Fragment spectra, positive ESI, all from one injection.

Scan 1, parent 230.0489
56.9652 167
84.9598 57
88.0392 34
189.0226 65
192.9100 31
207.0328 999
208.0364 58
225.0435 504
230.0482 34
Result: Likely siloxane background ion. Eluted at 219 s.

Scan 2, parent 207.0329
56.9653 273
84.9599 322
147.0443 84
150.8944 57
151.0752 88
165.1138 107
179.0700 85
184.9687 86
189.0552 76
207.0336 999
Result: Likely inorganic or metal-containing ion. A better scan would help confirm this. Eluted at 220 s.

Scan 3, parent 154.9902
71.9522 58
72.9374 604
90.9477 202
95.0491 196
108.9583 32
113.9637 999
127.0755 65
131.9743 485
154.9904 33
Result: Likely inorganic or metal-containing ion. Eluted at 218 s.

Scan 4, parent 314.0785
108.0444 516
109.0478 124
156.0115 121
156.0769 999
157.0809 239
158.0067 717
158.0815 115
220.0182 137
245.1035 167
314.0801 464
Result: Small ions: 156.0769 C6H10N3O2+, 108.0444 C6H6NO+. No formula scored well. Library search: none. Eluted at 218 s.

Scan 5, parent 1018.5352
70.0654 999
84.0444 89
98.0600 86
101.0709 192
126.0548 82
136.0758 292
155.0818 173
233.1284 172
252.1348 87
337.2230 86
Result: Small ions: 155.0818 C7H11N2O2+, 136.0758 C8H10NO+, 126.0548 C6H8NO2+, 101.0709 C4H9N2O+, 98.0600 C5H8NO+, 84.0444 C4H6NO+, 70.0654 C4H8N+. No formula scored well. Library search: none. Eluted at 216 s.

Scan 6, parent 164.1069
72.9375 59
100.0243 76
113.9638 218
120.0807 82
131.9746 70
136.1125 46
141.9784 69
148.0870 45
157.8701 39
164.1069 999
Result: Ion formula probably C10H14NO+. Eluted at 216 s.

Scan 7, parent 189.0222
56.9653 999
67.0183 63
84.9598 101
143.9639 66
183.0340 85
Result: Likely inorganic or metal-containing ion. Eluted at 220 s.

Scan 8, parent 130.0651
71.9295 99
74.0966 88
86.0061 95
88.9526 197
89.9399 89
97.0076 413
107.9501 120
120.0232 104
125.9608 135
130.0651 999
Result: Ion formula probably C9H8N+. Eluted at 222 s.

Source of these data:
Organism or sample type: Homo sapiens
Mass spectrometer: Q Exactive
Time: 16:00 h
Material: saliva
Extract: 80% methanol
Title: SEED - Saliva Dataset
Repository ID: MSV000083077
